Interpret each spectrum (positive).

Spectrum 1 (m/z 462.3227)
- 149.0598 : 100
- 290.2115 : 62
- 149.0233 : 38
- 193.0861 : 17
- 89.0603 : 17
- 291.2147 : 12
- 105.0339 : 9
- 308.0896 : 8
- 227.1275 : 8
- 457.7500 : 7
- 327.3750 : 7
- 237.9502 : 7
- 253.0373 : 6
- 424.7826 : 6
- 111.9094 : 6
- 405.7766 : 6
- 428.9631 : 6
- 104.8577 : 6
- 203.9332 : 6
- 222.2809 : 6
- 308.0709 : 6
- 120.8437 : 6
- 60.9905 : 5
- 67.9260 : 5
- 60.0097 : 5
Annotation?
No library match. Ranked ion formulas (unconfirmed): C27H44NO5+ (53% of fragment height). Fragments with one fitting formula: 149.0233 C8H5O3+, 89.0603 C4H9O2+. Often a marker: 149.0233 (phthalate), 89.0603 (polyethylene glycol unit); isomers are possible. It comes off at 255 s.

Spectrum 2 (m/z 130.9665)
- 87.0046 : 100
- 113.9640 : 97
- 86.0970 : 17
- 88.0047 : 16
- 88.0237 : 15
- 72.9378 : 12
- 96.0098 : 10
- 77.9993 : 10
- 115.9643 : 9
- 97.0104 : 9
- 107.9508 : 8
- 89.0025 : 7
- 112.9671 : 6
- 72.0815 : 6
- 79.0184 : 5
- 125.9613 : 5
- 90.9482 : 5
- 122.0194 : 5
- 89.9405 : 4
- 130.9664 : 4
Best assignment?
Probably not a sample metabolite as such: iron adduct ion, FeC2H5NO2+. A better scan would help confirm this. Estimated probability 0.95. It comes off at 211 s.

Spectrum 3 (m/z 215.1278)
- 123.0807 : 100 "C8H11O+ loss of C3H8O3"
- 80.9485 : 46
- 97.0653 : 42 "C6H9O+"
- 100.1125 : 25
- 95.0859 : 22 "C7H11+"
- 121.1014 : 16 "C9H13+ loss of C2H6O4"
- 155.1067 : 14 "C9H15O2+ loss of C2H4O2"
- 109.1015 : 12 "C8H13+"
- 154.1224 : 11
- 99.0446 : 11 "C5H7O2+"
- 69.0706 : 11 "C5H9+"
- 90.9772 : 11
- 124.0840 : 10
- 57.0343 : 10 "C3H5O+"
- 179.1069 : 9 "C11H15O2+ loss of 2 H2O"
- 173.1170 : 9 "C9H17O3+ loss of C2H2O"
- 55.0550 : 8 "C4H7+"
- 172.1331 : 7
- 198.1489 : 7
- 79.0549 : 7 "C6H7+"
- 151.9374 : 6
- 81.0704 : 6 "C6H9+"
- 215.1280 : 6 "C11H19O4+ precursor"
- 98.0688 : 6
- 101.0603 : 5 "C5H9O2+"
- 67.0550 : 5 "C5H7+"
- 155.0059 : 5
- 163.1123 : 5
- 133.9264 : 5
- 150.1307 : 5
- 119.0860 : 5 "C9H11+ loss of C2H8O4"
- 71.0827 : 4
- 112.1060 : 4
- 94.9037 : 4
- 60.9951 : 4
Best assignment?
Likely formula C11H18O4 ([M+H]+, ion C11H19O4+). Estimated probability 0.79. It comes off at 211 s.
Possible structures for C11H18O4 [M+H]+ (probability): COC1OC2(C)CC3CCCCC31OO2, p=0.13; something else, p=0.87

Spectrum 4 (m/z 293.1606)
- 137.0458 : 100 "C4H9O5+"
- 293.1598 : 15 "C13H25O7+ precursor"
- 139.1118 : 6 "C9H15O+"
- 69.0342 : 6 "C4H5O+"
- 69.0706 : 5 "C5H9+"
- 138.0491 : 5
- 80.9485 : 5
- 99.0445 : 5 "C5H7O2+"
- 93.0704 : 5 "C7H9+"
- 87.0446 : 5 "C4H7O2+"
- 107.0859 : 4 "C8H11+"
- 127.1119 : 4 "C8H15O+"
- 81.0704 : 4 "C6H9+"
Which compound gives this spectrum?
Ion formula probably C13H25O7+. A better scan would help confirm this. Estimated probability 0.53. It comes off at 174 s.

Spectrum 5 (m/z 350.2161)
- 90.9772 : 100
- 125.0963 : 67 "C8H13O+"
- 81.0706 : 65 "C6H9+"
- 196.1416 : 62
- 67.0549 : 61 "C5H7+"
- 99.0446 : 49 "C5H7O2+"
- 57.0343 : 47 "C3H5O+"
- 194.1157 : 44
- 71.0862 : 42 "C5H11+"
- 122.0340 : 39
- 192.8540 : 38
- 79.0551 : 38 "C6H7+"
- 121.1012 : 37 "C9H13+"
- 97.0654 : 35 "C6H9O+"
- 149.1318 : 35
- 182.8901 : 34
- 113.0598 : 34 "C6H9O2+"
- 95.0863 : 33 "C7H11+"
- 151.0073 : 32
- 71.0499 : 32 "C4H7O+"
- 189.1268 : 31
- 73.0723 : 31
- 123.1523 : 29
- 216.2152 : 28
- 115.1331 : 28
Annotation?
Ion formula probably C20H32NO2S+. A better scan would help confirm this. Estimated probability 0.75. It comes off at 230 s.

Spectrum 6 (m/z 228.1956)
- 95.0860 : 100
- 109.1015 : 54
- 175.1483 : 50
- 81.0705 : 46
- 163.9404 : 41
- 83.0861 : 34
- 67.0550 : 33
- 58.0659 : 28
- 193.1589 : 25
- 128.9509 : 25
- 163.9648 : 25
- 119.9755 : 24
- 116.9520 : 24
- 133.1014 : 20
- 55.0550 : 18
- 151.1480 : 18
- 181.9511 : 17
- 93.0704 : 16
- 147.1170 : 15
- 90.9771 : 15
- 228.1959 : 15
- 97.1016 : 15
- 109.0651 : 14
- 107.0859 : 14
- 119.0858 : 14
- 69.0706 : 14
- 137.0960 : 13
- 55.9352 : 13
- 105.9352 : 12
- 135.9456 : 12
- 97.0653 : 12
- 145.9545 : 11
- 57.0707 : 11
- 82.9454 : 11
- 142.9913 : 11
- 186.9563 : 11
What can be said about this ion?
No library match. Ranked ion formulas (unconfirmed): C13H26NO2+ (50% of fragment height). The first would be C13H25NO2 as [M+H]+. If C13H26NO2+: fragment formulas: 193.1589 C13H21O+, 175.1483 C13H19+, 151.1480 C11H19+, 147.1170 C11H15+, 133.1014 C10H13+, 119.0858 C9H11+, 109.1015 C8H13+, 109.0651 C7H9O+, 107.0859 C8H11+, 97.1016 C7H13+, 97.0653 C6H9O+, 95.0860 C7H11+, 93.0704 C7H9+, 83.0861 C6H11+, 81.0705 C6H9+, 69.0706 C5H9+, 67.0550 C5H7+, 58.0659 C3H8N+, 57.0707 C4H9+, 55.0550 C4H7+. Losses from the precursor: H2O + NH3 to 193.1589. It comes off at 275 s.

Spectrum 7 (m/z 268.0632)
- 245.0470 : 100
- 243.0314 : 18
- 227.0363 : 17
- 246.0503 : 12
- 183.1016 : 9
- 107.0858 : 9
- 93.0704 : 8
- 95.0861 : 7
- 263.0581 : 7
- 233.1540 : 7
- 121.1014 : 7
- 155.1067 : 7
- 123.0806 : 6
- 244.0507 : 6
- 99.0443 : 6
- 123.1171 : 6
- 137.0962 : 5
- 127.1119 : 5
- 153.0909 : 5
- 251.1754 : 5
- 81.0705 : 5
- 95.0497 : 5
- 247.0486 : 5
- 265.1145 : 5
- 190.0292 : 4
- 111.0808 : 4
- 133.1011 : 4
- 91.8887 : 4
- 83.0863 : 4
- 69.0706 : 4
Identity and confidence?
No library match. No formula scored well. Fragments with one fitting formula: 137.0962 C9H13O+, 123.0806 C8H11O+, 121.1014 C9H13+, 107.0858 C8H11+, 99.0443 C5H7O2+, 95.0861 C7H11+, 93.0704 C7H9+. It comes off at 197 s.

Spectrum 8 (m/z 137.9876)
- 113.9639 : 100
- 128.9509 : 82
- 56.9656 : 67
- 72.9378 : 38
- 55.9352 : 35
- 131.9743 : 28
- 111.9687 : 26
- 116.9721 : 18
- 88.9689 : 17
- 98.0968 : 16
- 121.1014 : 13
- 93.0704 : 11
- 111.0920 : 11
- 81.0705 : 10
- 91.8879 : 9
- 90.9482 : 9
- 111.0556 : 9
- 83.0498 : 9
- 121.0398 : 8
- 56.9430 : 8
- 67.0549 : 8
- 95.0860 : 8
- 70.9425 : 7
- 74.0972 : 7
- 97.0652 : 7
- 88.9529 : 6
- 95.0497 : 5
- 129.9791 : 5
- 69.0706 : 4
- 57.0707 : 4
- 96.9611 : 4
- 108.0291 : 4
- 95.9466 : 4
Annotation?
Reads as inorganic or metal-containing ion. Estimated probability 0.80. It comes off at 203 s.

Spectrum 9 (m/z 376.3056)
- 172.1332 : 100 "C9H18NO2+"
- 154.1228 : 28 "C9H16NO+"
- 143.1066 : 16 "C8H15O2+"
- 125.0964 : 13 "C8H13O+"
- 99.0447 : 12 "C5H7O2+"
- 109.1017 : 11 "C8H13+"
- 259.2063 : 9 "C18H27O+"
- 277.2162 : 9 "C18H29O2+ loss of C2H13NO3"
- 159.1172 : 8 "C12H15+"
- 295.2267 : 8 "C18H31O3+ loss of C2H11NO2"
- 149.1328 : 8 "C11H17+"
- 107.0860 : 7 "C8H11+"
- 201.1643 : 7 "C15H21+"
- 95.0861 : 7 "C7H11+"
- 95.0498 : 6 "C6H7O+"
- 135.0805 : 6 "C9H11O+"
- 260.2098 : 5
- 185.1329 : 5 "C14H17+"
- 173.1320 : 5
- 145.1015 : 5 "C11H13+"
- 91.8885 : 5
- 153.0919 : 5 "C9H13O2+"
- 119.0859 : 5 "C9H11+"
- 81.0707 : 4 "C6H9+"
- 147.1171 : 4 "C11H15+"
- 299.8951 : 4
- 99.0812 : 4 "C6H11O+"
- 69.0706 : 4 "C5H9+"
Best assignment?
Ion formula probably C20H42NO5+. A better scan would help confirm this. Estimated probability 0.81. It comes off at 185 s.
Possible structures for C20H38O5 [M+NH4]+ (probability): 13,14-dihydro Prostaglandin F1-alpha, CCCCCC(O)CCC1C(O)CC(O)C1CCCCCCC(=O)O, p=0.11; something else, p=0.89

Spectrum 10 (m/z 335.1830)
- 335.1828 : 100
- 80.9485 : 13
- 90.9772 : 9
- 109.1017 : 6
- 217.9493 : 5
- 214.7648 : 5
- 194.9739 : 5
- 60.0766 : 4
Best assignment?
Composition C17H28NaO5+; not identified further. Another ion of the same compound would help confirm this. It comes off at 251 s.

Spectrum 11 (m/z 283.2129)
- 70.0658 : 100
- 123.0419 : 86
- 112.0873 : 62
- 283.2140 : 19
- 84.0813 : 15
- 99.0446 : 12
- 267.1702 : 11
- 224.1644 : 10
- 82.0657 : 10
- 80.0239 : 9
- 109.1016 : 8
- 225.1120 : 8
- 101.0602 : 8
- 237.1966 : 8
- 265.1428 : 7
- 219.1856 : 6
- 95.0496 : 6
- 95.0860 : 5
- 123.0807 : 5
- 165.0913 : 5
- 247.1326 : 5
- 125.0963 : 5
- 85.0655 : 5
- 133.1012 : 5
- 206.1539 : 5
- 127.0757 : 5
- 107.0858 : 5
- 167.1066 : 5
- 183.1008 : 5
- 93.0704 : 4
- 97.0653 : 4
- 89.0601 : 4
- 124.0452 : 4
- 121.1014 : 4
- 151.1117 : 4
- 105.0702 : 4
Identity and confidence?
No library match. No formula scored well. Fragments with one fitting formula: 112.0873 C5H10N3+, 84.0813 C5H10N+, 82.0657 C5H8N+, 70.0658 C4H8N+. Often a marker: 70.0658 (proline immonium); isomers are possible. It comes off at 166 s.

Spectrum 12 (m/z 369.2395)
- 154.1227 : 100 "C9H16NO+"
- 172.1331 : 98 "C9H18NO2+"
- 109.1015 : 25 "C8H13+"
- 137.0962 : 20 "C9H13O+"
- 95.0858 : 14 "C7H11+"
- 107.0860 : 14 "C8H11+"
- 147.1169 : 13 "C11H15+"
- 326.2336 : 12 "C18H32NO4+ loss of HNCO"
- 155.1257 : 12
- 173.1367 : 11
- 81.0705 : 11 "C6H9+"
- 119.0860 : 11 "C9H11+"
- 56.0503 : 9 "C3H6N+"
- 91.8866 : 9
- 161.1324 : 8 "C12H17+"
- 91.8892 : 8
- 177.0902 : 7
- 333.2179 : 7 "C19H29N2O3+ loss of 2 H2O"
- 127.0753 : 7 "C7H11O2+"
- 300.0852 : 7
- 224.0577 : 7
- 139.1120 : 7 "C9H15O+"
- 81.8691 : 7
- 365.9604 : 6
- 111.0440 : 6 "C6H7O2+"
- 87.0761 : 6
- 212.7648 : 6
- 71.0861 : 6 "C5H11+"
- 198.9923 : 6
- 93.0707 : 6 "C7H9+"
- 123.0805 : 6 "C8H11O+"
- 59.0501 : 5 "C3H7O+"
- 54.0796 : 5
Which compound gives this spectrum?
Ion formula probably C19H33N2O5+. Estimated probability 0.60. It comes off at 204 s.
Possible structures for C19H32N2O5 [M+H]+ (probability): O=C(O)CC1(CNC(=O)NCC2(CC(=O)O)CCCCC2)CCCCC1, p=0.39; something else, p=0.61

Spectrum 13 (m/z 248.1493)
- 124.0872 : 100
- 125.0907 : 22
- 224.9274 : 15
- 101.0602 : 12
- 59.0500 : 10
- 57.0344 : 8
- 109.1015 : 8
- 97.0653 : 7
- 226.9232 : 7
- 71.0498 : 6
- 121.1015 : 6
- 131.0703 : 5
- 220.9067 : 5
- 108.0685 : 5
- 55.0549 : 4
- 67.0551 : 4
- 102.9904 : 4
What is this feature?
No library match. No formula scored well. Fragments with one fitting formula: 124.0872 C6H10N3+, 109.1015 C8H13+, 101.0602 C5H9O2+, 97.0653 C6H9O+, 71.0498 C4H7O+. It comes off at 222 s.

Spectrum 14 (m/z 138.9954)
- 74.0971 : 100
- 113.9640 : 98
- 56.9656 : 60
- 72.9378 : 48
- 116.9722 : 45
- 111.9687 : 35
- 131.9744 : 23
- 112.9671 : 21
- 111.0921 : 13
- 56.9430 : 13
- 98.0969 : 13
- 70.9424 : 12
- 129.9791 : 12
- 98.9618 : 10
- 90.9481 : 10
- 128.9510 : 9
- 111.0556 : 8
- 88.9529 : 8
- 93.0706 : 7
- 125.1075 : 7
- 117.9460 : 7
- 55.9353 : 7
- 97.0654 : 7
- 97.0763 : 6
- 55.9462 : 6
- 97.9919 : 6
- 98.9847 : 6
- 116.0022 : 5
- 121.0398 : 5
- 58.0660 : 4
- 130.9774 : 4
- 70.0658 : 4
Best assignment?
Reads as inorganic or metal-containing ion. Estimated probability 0.80. It comes off at 259 s.

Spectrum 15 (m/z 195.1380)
- 113.9640 : 100
- 81.0705 : 88 "C6H9+"
- 67.0550 : 49 "C5H7+"
- 93.0704 : 46 "C7H9+"
- 149.9616 : 38
- 95.0860 : 37 "C7H11+"
- 172.9776 : 35
- 135.1169 : 31 "C10H15+ loss of C2H4O2"
- 133.1013 : 30 "C10H13+ loss of C2H6O2"
- 195.1380 : 30 "C12H19O2+ precursor"
- 107.0858 : 28 "C8H11+ loss of C4H8O2"
- 79.0549 : 26 "C6H7+"
- 131.9744 : 24
- 91.0547 : 24 "C7H7+"
- 126.9721 : 23
- 131.9511 : 23
- 153.1387 : 22
- 125.9643 : 19
- 149.1326 : 19 "C11H17+ loss of CH2O2"
- 159.1168 : 16 "C12H15+ loss of 2 H2O"
- 83.0861 : 16 "C6H11+"
- 89.0603 : 16
- 177.1275 : 15 "C12H17O+ loss of H2O"
- 121.1014 : 14 "C9H13+ loss of C3H6O2"
- 119.9513 : 13
- 69.0706 : 13 "C5H9+"
- 155.9742 : 12
- 55.0550 : 12 "C4H7+"
- 83.9304 : 12
- 85.9460 : 12
- 131.0856 : 11 "C10H11+ loss of C2H8O2"
- 72.9378 : 11
- 105.0703 : 10 "C8H9+ loss of C4H10O2"
- 97.0652 : 10 "C6H9O+ loss of C6H10O"
- 111.0807 : 9 "C7H11O+ loss of C5H8O"
- 167.9721 : 9
What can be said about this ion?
Composition C12H19O2+; not identified further. Estimated probability 1.00. It comes off at 232 s.

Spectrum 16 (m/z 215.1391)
- 154.1227 : 100 "C9H16NO+ loss of CH3NO2"
- 109.1015 : 19 "C8H13+"
- 172.1332 : 19 "C9H18NO2+ loss of HNCO"
- 155.1259 : 11
- 56.0503 : 10 "C3H6N+"
- 137.0962 : 8 "C9H13O+ loss of CH6N2O2"
- 67.0550 : 5 "C5H7+"
- 69.0706 : 4 "C5H9+"
- 119.0857 : 4 "C9H11+ loss of CH8N2O3"
Which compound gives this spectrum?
[M+H]+ of C10H18N2O3, probably Dethiobiotin, CC1NC(=O)NC1CCCCCC(=O)O. Estimated probability 0.78. It comes off at 182 s.
Possible structures for C10H18N2O3 [M+H]+ (probability): Dethiobiotin, CC1NC(=O)NC1CCCCCC(=O)O, p=0.78; something else, p=0.22

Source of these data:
Organism or sample type: Homo sapiens
Mass spectrometer: Q Exactive
Study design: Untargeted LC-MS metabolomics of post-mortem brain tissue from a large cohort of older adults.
Material: brain tissue
Data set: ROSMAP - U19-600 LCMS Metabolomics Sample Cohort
Keywords: brain
